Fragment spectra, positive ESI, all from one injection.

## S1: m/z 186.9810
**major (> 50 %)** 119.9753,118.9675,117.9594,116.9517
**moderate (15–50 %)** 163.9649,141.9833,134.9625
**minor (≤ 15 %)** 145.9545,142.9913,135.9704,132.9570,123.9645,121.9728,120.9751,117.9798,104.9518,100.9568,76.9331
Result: Likely inorganic or metal-containing ion. Confidence 0.80. It comes off at 6.4 min.

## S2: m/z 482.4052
**major (> 50 %)** 133.0861,89.0597
**moderate (15–50 %)** 283.1746 [C12H27O7+],177.1121,90.9767
**minor (≤ 15 %)** 392.7979,284.1782,283.9038,264.2197,238.8293,226.9518,167.1075,158.9642,105.0700 [C8H9+],87.0440,81.0700 [C6H9+],64.9777,57.0702 [C4H9+]
Result: Ion C25H56NO7+, likely [M+NH4]+ of C25H52O7; structure open. Confidence 0.90. It comes off at 6.4 min.
Candidates for C25H52O7 [M+NH4]+, with the chance of each: 28% CCCCCCCCCCCCCOCCOCCOCCOCCOCCOCCO; 6% CCCCCCCCCCCC(C)OCCOCCOCCOCCOCCOCCO (in silico); 66% other

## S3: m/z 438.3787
**major (> 50 %)** 239.1487 [C10H23O6+],133.0860,89.0597
**minor (≤ 15 %)** 240.1522,195.1230 [C8H19O5+],177.1122,155.0104,151.0966 [C6H15O4+],134.0895,109.1015,97.1011,95.0856 [C7H11+],90.9766,89.9567,87.0440,85.1013,71.0858,57.0703 [C4H9+]
Result: Ion C23H52NO6+, likely [M+NH4]+ of C23H48O6; structure open. Confidence 0.90. It comes off at 6.5 min.
Candidates for C23H48O6 [M+NH4]+, with the chance of each: 13% 2-[2-[2-[2-(2-tridecoxyethoxy)ethoxy]ethoxy]ethoxy]ethanol, CCCCCCCCCCCCCOCCOCCOCCOCCOCCO; 8% CCCCCCCCCCCC(C)OCCOCCOCCOCCOCCO (in silico); 3% CCCCCCCC(CCCCC)OCCOCCOCCOCCOCCO; 76% other

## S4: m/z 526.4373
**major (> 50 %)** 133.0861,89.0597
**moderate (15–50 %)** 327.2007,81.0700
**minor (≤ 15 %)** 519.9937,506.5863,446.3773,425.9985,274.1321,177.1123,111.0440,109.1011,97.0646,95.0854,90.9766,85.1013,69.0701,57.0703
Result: Fragments with one fitting formula: 133.0861 C6H13O3+, 111.0440 C6H7O2+, 109.1011 C8H13+, 97.0646 C6H9O+, 95.0854 C7H11+, 89.0597 C4H9O2+, 85.1013 C6H13+, 81.0700 C6H9+, 69.0701 C5H9+, 57.0703 C4H9+. It comes off at 6.5 min.

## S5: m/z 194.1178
**major (> 50 %)** 194.1178 [C11H16NO2+ (precursor)],89.0597
**moderate (15–50 %)** 135.1170 [C10H15+],135.0443 [C8H7O2+],113.9636,58.0656 [C3H8N+]
**minor (≤ 15 %)** 172.9775,154.1227,149.9613,133.0861,131.9745,131.9511,130.0173,125.9643,113.9403,93.0699 [C7H9+],83.9298,60.0448 [C2H6NO+]
Result: Best ion formula, uncertain: C11H16NO2+. Confidence 0.80. It comes off at 6.5 min.
Candidates, with the chance of each: 30% (3-carboxyphenyl)methyl-trimethylazanium, C[N+](C)(C)Cc1cccc(C(=O)O)c1 as [M]+; 17% (4-carboxyphenyl)methyl-trimethylazanium, C[N+](C)(C)Cc1ccc(C(=O)O)cc1 as [M]+; 7% 1,3-Benzodioxolylbutanamine, CCC(N)Cc1ccc2c(c1)OCO2 as [M+H]+; 46% other

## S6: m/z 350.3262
**major (> 50 %)** 151.0965 [C6H15O4+],89.0597
**minor (≤ 15 %)** 342.6657,287.7488,152.0999,139.1123,133.0861,109.1016,107.0702,97.1014,91.8908,90.9767,90.0630,81.0701 [C6H9+],71.0858,59.0496,57.0704
Result: Tentatively 2-[2-(2-tridecoxyethoxy)ethoxy]ethanol, CCCCCCCCCCCCCOCCOCCOCCO or a related isomer (C19H40O4, [M+NH4]+). Confidence 0.50. It comes off at 6.5 min.
Candidates for C19H40O4 [M+NH4]+, with the chance of each: 50% 2-[2-(2-tridecoxyethoxy)ethoxy]ethanol, CCCCCCCCCCCCCOCCOCCOCCO; 9% 2-[2-(2-tridecan-2-yloxyethoxy)ethoxy]ethanol, CCCCCCCCCCCC(C)OCCOCCOCCO; 41% other

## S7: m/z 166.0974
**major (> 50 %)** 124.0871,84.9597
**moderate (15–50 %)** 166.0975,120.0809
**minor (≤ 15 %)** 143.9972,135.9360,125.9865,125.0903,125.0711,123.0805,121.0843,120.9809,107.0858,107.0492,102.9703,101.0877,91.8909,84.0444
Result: Ion C8H12N3O+, likely [M+H]+ of C8H11N3O; structure open. It comes off at 6.5 min.

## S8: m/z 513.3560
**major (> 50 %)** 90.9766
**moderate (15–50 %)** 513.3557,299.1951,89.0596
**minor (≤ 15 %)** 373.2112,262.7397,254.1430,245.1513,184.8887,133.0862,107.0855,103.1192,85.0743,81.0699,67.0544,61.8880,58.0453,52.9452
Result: Fragments with one fitting formula: 133.0862 C6H13O3+, 89.0596 C4H9O2+. It comes off at 6.5 min.

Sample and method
Sample origin: Homo sapiens
Acquired on: Q Exactive
Preparation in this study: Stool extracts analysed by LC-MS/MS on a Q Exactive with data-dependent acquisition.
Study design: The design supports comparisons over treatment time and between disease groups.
Time: week 3
Clinical group: Crohn's disease
Material: feces
Data set: Untargeted Metabolomics Samples UCSD
Accession: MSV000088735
